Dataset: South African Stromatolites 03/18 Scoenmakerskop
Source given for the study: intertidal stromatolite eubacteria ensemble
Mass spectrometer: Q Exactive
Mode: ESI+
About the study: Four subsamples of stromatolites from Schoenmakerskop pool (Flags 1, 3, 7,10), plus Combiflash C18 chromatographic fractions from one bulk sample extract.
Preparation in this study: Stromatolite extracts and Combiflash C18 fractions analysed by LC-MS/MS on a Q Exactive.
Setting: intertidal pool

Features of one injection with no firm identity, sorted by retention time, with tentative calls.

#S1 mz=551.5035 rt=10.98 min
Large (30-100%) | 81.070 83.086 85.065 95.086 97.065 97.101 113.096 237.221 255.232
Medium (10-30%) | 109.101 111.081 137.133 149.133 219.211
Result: Ion formula probably C35H67O4+.
Peak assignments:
- m/z 255.232 C16H31O2+
- m/z 237.221 C16H29O+
- m/z 219.211 C16H27+
- m/z 149.133 C11H17+
- m/z 137.133 C10H17+
- m/z 113.096 C7H13O+
- m/z 111.081 C7H11O+
- m/z 109.101 C8H13+
- m/z 97.101 C7H13+
- m/z 97.065 C6H9O+
- m/z 95.086 C7H11+
- m/z 85.065 C5H9O+
- m/z 83.086 C6H11+
- m/z 81.070 C6H9+

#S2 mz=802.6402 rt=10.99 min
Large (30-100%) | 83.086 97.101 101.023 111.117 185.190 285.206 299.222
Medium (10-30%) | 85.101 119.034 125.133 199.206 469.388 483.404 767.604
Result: Neutral losses: H2O + NH3 to 767.604. Small ions: 125.133 C9H17+, 111.117 C8H15+, 101.023 C4H5O3+, 97.101 C7H13+, 85.101 C6H13+, 83.086 C6H11+.

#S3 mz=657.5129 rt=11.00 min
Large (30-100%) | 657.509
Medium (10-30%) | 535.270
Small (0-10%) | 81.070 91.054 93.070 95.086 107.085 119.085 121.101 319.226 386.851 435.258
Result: Small ions: 119.085 C9H11+, 107.085 C8H11+, 95.086 C7H11+, 93.070 C7H9+, 91.054 C7H7+, 81.070 C6H9+.

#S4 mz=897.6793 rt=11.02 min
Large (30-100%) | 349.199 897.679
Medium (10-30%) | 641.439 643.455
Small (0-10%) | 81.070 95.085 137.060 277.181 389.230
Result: Likely formula C53H94O9 ([M+Na]+, ion C53H94NaO9+). This ion alone may not settle the call.
Peak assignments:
- m/z 897.679 precursor
- m/z 641.439 C37H62NaO7+
- m/z 389.230 C21H34NaO5+
- m/z 349.199 C18H30NaO5+
- m/z 277.181 C17H25O3+
- m/z 137.060 C8H9O2+
- m/z 95.085 C7H11+

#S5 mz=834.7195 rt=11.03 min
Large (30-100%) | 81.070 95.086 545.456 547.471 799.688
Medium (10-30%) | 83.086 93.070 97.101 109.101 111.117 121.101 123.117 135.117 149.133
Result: Ion formula probably C51H96NO7+.
Peak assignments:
- m/z 547.471 C35H63O4+
- m/z 545.456 C35H61O4+
- m/z 149.133 C11H17+
- m/z 135.117 C10H15+
- m/z 123.117 C9H15+
- m/z 111.117 C8H15+
- m/z 109.101 C8H13+
- m/z 97.101 C7H13+
- m/z 95.086 C7H11+
- m/z 93.070 C7H9+
- m/z 83.086 C6H11+
- m/z 81.070 C6H9+

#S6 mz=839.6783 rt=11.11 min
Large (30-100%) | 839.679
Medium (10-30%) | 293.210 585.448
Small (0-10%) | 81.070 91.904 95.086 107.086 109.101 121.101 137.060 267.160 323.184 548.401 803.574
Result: Small ions: 137.060 C8H9O2+, 109.101 C8H13+, 107.086 C8H11+, 95.086 C7H11+, 81.070 C6H9+.

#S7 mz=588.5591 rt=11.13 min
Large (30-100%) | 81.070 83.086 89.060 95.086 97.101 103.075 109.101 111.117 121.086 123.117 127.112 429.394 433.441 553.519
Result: Small ions: 127.112 C8H15O+, 123.117 C9H15+, 111.117 C8H15+, 109.101 C8H13+, 103.075 C5H11O2+, 97.101 C7H13+, 95.086 C7H11+, 89.060 C4H9O2+, 83.086 C6H11+, 81.070 C6H9+.

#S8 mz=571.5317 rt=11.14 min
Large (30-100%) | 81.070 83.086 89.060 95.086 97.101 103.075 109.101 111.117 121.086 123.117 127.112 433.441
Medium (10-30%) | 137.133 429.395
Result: Candidate ion formulas, none certain: C35H71O5+ (91% of fragment height). If right, neutral C35H70O5, [M+H]+. Under C35H71O5+: assigned ions: 429.395 C26H53O4+, 137.133 C10H17+, 127.112 C8H15O+, 123.117 C9H15+, 111.117 C8H15+, 109.101 C8H13+, 103.075 C5H11O2+, 97.101 C7H13+, 95.086 C7H11+, 83.086 C6H11+, 81.070 C6H9+.
